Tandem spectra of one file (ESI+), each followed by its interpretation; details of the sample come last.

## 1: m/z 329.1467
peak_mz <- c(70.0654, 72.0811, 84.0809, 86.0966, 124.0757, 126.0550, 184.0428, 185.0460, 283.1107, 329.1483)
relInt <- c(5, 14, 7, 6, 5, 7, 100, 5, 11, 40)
The ion is C16H22N2NaO4+. This ion alone may not settle the call. Much of the strong signal is not assigned to this ion. Retention 182 s.

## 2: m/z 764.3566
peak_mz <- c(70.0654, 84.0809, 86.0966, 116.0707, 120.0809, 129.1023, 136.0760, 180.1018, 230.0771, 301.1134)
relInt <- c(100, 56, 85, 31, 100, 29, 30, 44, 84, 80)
Low-mass fragments fit 136.0760 C8H10NO+, 120.0809 C8H10N+, 116.0707 C5H10NO2+, 86.0966 C5H12N+, 84.0809 C5H10N+, 70.0654 C4H8N+. No confident formula. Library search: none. Retention 183 s.

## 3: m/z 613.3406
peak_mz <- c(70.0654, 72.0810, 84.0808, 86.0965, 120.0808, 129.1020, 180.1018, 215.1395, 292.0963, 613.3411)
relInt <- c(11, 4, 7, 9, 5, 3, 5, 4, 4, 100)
Low-mass fragments fit 120.0808 C8H10N+, 86.0965 C5H12N+, 84.0808 C5H10N+, 72.0810 C4H10N+, 70.0654 C4H8N+. No confident formula. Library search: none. Retention 183 s.

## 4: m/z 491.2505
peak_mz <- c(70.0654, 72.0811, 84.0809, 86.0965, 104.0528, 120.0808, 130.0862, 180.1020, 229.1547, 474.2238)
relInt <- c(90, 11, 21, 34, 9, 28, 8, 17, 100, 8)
Ion C24H35N4O7+, likely [M+H]+ of C24H34N4O7; structure open. Estimated probability 0.82. Retention 184 s.
Chance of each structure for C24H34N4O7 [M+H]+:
- CCC(C)C(NC(=O)C(N)CC(=O)O)C(=O)N1CCCC1C(=O)NC(Cc1ccccc1)C(=O)O: 7%
- CC(C)CC(N)C(=O)NC(CC(=O)O)C(=O)N1CCCC1C(=O)NC(Cc1ccccc1)C(=O)O (in silico): 3%
- other: 90%
Peak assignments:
- m/z 474.2238 C24H32N3O7+
- m/z 229.1547 C11H21N2O3+
- m/z 180.1020 C10H14NO2+
- m/z 130.0862 C6H12NO2+
- m/z 120.0808 C8H10N+
- m/z 86.0965 C5H12N+
- m/z 84.0809 C5H10N+
- m/z 72.0811 C4H10N+
- m/z 70.0654 C4H8N+

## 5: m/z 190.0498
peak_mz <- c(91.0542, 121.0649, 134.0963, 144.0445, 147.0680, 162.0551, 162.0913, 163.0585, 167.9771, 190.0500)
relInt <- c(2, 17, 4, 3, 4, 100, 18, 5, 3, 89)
[M+H]+ of C10H7NO3; best candidate, uncertain: Kynurenic acid, O=C(O)c1cc(=O)c2ccccc2[nH]1. Likely class: Quinolines and derivatives. Estimated probability 0.53. Retention 184 s.
Chance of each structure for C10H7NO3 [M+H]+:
- Kynurenic acid, O=C(O)c1cc(=O)c2ccccc2[nH]1: 53%
- 8-hydroxy-2-quinolinecarboxylic acid, O=C(O)c1ccc2cccc(O)c2n1: 7%
- other: 40%
Peak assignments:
- m/z 190.0500 C10H8NO3+ (precursor)
- m/z 162.0551 C9H8NO2+

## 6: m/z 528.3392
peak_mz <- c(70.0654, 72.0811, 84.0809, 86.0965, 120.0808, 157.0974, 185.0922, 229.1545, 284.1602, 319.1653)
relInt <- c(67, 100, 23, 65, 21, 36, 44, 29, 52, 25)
Ion C25H46N5O7+, likely [M+H]+ of C25H45N5O7; structure open. Estimated probability 0.76. Retention 185 s.
Peak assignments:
- m/z 284.1602 C13H22N3O4+
- m/z 229.1545 C11H21N2O3+
- m/z 185.0922 C8H13N2O3+
- m/z 157.0974 C7H13N2O2+
- m/z 120.0808 C8H10N+
- m/z 86.0965 C5H12N+
- m/z 84.0809 C5H10N+
- m/z 72.0811 C4H10N+
- m/z 70.0654 C4H8N+

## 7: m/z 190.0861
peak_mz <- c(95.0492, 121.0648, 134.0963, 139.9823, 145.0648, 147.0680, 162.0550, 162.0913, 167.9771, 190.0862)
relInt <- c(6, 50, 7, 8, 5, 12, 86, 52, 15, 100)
Ion formula probably C11H12NO2+. Estimated probability 0.70. Retention 186 s.
Peak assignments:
- m/z 190.0862 C11H12NO2+ (precursor)
- m/z 162.0913 C10H12NO+
- m/z 162.0550 C9H8NO2+
- m/z 147.0680 C9H9NO+•
- m/z 145.0648 C10H9O+
- m/z 134.0963 C9H12N+
- m/z 121.0648 C8H9O+
- m/z 95.0492 C6H7O+

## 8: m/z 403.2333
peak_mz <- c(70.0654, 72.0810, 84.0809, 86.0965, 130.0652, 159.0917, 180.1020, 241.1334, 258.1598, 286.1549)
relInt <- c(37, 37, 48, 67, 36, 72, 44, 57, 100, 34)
Ion formula probably C21H31N4O4+. Estimated probability 0.70. Retention 186 s.
Chance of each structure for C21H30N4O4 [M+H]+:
- CC(C)C(NC(=O)C(NC(=O)C(N)Cc1c[nH]c2ccccc12)C(C)C)C(=O)O: 15%
- CC(C)C(N)C(=O)NC(Cc1c[nH]c2ccccc12)C(=O)NC(C(=O)O)C(C)C: 12%
- other: 73%
Peak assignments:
- m/z 286.1549 C16H20N3O2+
- m/z 258.1598 C15H20N3O+
- m/z 241.1334 C15H17N2O+
- m/z 180.1020 C10H14NO2+
- m/z 159.0917 C10H11N2+
- m/z 130.0652 C9H8N+
- m/z 86.0965 C5H12N+
- m/z 84.0809 C5H10N+
- m/z 72.0810 C4H10N+
- m/z 70.0654 C4H8N+

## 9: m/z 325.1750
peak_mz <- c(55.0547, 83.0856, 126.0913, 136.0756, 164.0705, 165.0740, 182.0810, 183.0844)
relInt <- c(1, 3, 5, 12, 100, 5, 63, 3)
Ion formula probably C16H25N2O5+. This spectrum alone may not be enough to confirm it. Estimated probability 0.72. Retention 187 s.
Peak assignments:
- m/z 182.0810 C9H12NO3+
- m/z 164.0705 C9H10NO2+
- m/z 136.0756 C8H10NO+
- m/z 126.0913 C7H12NO+

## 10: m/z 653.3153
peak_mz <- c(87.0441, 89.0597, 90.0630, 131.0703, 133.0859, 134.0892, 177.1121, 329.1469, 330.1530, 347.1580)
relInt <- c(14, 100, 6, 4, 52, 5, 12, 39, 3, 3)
Low-mass fragments fit 89.0597 C4H9O2+, 87.0441 C4H7O2+. No confident formula. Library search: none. Retention 187 s.

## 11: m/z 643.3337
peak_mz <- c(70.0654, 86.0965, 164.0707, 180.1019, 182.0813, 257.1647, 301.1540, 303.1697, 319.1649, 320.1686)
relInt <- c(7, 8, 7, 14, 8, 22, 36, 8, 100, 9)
Low-mass fragments fit 86.0965 C5H12N+, 70.0654 C4H8N+. No confident formula. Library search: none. Retention 188 s.

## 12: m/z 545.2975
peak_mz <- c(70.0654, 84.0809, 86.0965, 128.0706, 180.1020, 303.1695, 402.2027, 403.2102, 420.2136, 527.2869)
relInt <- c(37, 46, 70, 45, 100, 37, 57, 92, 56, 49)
Mass differences fit H2O to 527.2869. Low-mass fragments fit 86.0965 C5H12N+, 84.0809 C5H10N+, 70.0654 C4H8N+. Candidate ion formulas, none certain: C28H41N4O7+ 0.13. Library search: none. Retention 188 s.

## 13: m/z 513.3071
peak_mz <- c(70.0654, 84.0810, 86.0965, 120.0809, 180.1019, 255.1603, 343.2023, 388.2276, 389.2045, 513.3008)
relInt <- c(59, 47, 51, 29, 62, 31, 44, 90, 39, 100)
Low-mass fragments fit 120.0809 C8H10N+, 86.0965 C5H12N+, 84.0810 C5H10N+, 70.0654 C4H8N+. No confident formula. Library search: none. Retention 188 s.

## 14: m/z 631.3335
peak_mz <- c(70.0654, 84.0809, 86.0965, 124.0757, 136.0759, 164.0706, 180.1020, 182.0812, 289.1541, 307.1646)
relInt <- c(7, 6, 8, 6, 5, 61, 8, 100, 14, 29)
Low-mass fragments fit 136.0759 C8H10NO+, 86.0965 C5H12N+, 84.0809 C5H10N+, 70.0654 C4H8N+. No confident formula. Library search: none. Retention 189 s.

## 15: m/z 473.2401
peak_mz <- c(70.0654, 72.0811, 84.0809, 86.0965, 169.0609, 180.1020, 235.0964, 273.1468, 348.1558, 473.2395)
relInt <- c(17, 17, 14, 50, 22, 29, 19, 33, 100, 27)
Low-mass fragments fit 86.0965 C5H12N+, 84.0809 C5H10N+, 72.0811 C4H10N+, 70.0654 C4H8N+. No confident formula. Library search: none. Retention 189 s.

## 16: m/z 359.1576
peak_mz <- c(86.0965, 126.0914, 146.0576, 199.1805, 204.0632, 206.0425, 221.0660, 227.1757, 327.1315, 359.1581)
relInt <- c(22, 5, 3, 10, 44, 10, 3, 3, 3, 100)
Ion C17H24N2NaO5+, likely [M+Na]+ of C17H24N2O5; structure open. Estimated probability 0.77. Retention 190 s.
Peak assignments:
- m/z 359.1581 C17H24N2NaO5+ (precursor)
- m/z 327.1315 C16H20N2NaO4+
- m/z 206.0425 C8H9NNaO4+
- m/z 204.0632 C9H11NNaO3+
- m/z 146.0576 C7H9NNaO+
- m/z 126.0914 C7H12NO+
- m/z 86.0965 C5H12N+

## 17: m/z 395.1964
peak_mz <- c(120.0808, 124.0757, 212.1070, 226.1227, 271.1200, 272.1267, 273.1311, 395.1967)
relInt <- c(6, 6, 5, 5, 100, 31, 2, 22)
Ion formula probably C23H27N2O4+. Estimated probability 0.81. Retention 191 s.
Peak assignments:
- m/z 395.1967 C23H27N2O4+ (precursor)
- m/z 272.1267 C16H18NO3+
- m/z 271.1200 C16H17NO3+•
- m/z 226.1227 C15H16NO+
- m/z 212.1070 C14H14NO+
- m/z 124.0757 C7H10NO+
- m/z 120.0808 C8H10N+

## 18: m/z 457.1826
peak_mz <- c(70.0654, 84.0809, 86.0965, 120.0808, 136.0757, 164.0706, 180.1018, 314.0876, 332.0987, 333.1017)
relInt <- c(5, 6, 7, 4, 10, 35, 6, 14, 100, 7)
Low-mass fragments fit 86.0965 C5H12N+, 84.0809 C5H10N+, 70.0654 C4H8N+. No confident formula. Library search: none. Retention 191 s.

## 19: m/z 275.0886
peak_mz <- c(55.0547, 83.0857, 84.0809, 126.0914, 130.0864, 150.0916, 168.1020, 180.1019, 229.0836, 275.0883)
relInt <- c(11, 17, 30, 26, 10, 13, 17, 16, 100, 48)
Mass differences fit CH2O2 to 229.0836. Low-mass fragments fit 130.0864 C6H12NO2+, 84.0809 C5H10N+, 83.0857 C6H11+, 55.0547 C4H7+. Candidate ion formulas, none certain: C11H19N2O2S2+ 0.17. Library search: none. Retention 192 s.

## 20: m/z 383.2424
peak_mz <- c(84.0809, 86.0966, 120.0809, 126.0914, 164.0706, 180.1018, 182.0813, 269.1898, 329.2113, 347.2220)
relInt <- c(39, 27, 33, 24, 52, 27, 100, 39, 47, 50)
Mass differences fit 2 H2O to 347.2220, 3 H2O to 329.2113. Low-mass fragments fit 120.0809 C8H10N+, 86.0966 C5H12N+, 84.0809 C5H10N+. No confident formula. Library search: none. Retention 192 s.

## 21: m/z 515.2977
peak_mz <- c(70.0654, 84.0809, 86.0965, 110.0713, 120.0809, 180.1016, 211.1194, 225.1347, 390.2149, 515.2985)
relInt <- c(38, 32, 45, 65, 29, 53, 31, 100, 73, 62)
Low-mass fragments fit 120.0809 C8H10N+, 86.0965 C5H12N+, 84.0809 C5H10N+, 70.0654 C4H8N+. No confident formula. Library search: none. Retention 192 s.

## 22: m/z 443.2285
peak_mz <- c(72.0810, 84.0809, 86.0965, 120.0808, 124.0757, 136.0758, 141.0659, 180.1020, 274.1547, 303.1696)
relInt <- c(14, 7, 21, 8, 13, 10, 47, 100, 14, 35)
Low-mass fragments fit 141.0659 C6H9N2O2+, 120.0808 C8H10N+, 86.0965 C5H12N+, 84.0809 C5H10N+, 72.0810 C4H10N+. Candidate ion formulas, none certain: C23H31N4O5+ 0.28. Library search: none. Retention 193 s.

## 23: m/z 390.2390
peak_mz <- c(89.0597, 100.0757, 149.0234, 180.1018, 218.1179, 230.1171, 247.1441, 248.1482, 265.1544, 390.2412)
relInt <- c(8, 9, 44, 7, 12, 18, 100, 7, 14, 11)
Low-mass fragments fit 89.0597 C4H9O2+. Candidate ion formulas, none certain: C21H32N3O4+ 0.19. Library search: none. Retention 193 s.

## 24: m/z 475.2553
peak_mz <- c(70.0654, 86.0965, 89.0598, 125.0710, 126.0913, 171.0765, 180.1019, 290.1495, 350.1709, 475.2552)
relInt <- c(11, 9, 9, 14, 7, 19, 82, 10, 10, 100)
Low-mass fragments fit 89.0598 C4H9O2+, 86.0965 C5H12N+, 70.0654 C4H8N+. Candidate ion formulas, none certain: C24H35N4O6+ 0.25. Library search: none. Retention 194 s.

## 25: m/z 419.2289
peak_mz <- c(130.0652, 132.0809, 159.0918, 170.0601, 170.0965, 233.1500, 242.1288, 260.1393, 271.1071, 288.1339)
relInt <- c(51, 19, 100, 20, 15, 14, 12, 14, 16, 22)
Tentatively CC(C)CC(NC(=O)C(NC(=O)C(N)Cc1c[nH]c2ccccc12)C(C)O)C(=O)O or a related isomer (C21H30N4O5, [M+H]+). Estimated probability 0.52. Retention 194 s.
Chance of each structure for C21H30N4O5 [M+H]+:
- CC(C)CC(NC(=O)C(NC(=O)C(N)Cc1c[nH]c2ccccc12)C(C)O)C(=O)O: 36%
- CCC(C)C(NC(=O)C(NC(=O)C(N)Cc1c[nH]c2ccccc12)C(C)O)C(=O)O: 7%
- other: 57%
Peak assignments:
- m/z 288.1339 C15H18N3O3+
- m/z 271.1071 C15H15N2O3+
- m/z 260.1393 C14H18N3O2+
- m/z 242.1288 C14H16N3O+
- m/z 233.1500 C10H21N2O4+
- m/z 170.0965 C12H12N+
- m/z 170.0601 C11H8NO+
- m/z 159.0918 C10H11N2+
- m/z 132.0809 C9H10N+
- m/z 130.0652 C9H8N+

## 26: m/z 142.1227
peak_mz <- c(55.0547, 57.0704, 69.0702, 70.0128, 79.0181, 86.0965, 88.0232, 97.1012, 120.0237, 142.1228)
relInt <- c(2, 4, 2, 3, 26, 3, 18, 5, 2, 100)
Ion formula probably C8H16NO+. This spectrum alone may not be enough to confirm it. Retention 195 s.

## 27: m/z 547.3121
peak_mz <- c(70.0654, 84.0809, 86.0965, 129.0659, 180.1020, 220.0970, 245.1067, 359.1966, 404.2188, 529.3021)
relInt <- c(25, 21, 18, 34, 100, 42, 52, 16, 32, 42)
Mass differences fit H2O to 529.3021. Low-mass fragments fit 129.0659 C5H9N2O2+, 86.0965 C5H12N+, 84.0809 C5H10N+, 70.0654 C4H8N+. Candidate ion formulas, none certain: C28H43N4O7+ 0.41. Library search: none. Retention 196 s.

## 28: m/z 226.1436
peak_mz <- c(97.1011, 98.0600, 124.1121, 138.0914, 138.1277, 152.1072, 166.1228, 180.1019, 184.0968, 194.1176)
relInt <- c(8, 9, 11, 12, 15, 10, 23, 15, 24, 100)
Ion C12H20NO3+, likely [M+H]+ of C12H19NO3; structure open. Estimated probability 0.84. Retention 197 s.
Peak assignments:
- m/z 194.1176 C11H16NO2+
- m/z 184.0968 C9H14NO3+
- m/z 180.1019 C10H14NO2+
- m/z 166.1228 C10H16NO+
- m/z 152.1072 C9H14NO+
- m/z 138.1277 C9H16N+
- m/z 138.0914 C8H12NO+
- m/z 124.1121 C8H14N+
- m/z 98.0600 C5H8NO+
- m/z 97.1011 C7H13+

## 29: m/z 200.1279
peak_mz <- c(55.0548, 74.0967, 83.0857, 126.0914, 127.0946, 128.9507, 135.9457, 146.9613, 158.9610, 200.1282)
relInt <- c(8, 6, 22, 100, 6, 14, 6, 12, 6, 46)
Ion C10H18NO3+, likely [M+H]+ of C10H17NO3; structure open. Estimated probability 0.84. Retention 198 s.
Peak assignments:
- m/z 200.1282 C10H18NO3+ (precursor)
- m/z 126.0914 C7H12NO+
- m/z 83.0857 C6H11+
- m/z 74.0967 C4H12N+
- m/z 55.0548 C4H7+

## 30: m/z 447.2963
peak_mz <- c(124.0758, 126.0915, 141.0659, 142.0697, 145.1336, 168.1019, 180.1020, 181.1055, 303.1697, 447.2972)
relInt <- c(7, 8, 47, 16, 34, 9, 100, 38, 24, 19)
Low-mass fragments fit 141.0659 C6H9N2O2+, 126.0915 C7H12NO+, 124.0758 C7H10NO+. Candidate ion formulas, none certain: C24H39N4O4+ 0.16. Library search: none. Retention 200 s.

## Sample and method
Sample origin: Homo sapiens
Mass spectrometer: Q Exactive
This injection: method: C18 RP UHPLC positive, Q Exactive; treatment: stored dry (no buffer); material: stool
Dataset: Neurogerm Core buffer-stored samples.
Tags: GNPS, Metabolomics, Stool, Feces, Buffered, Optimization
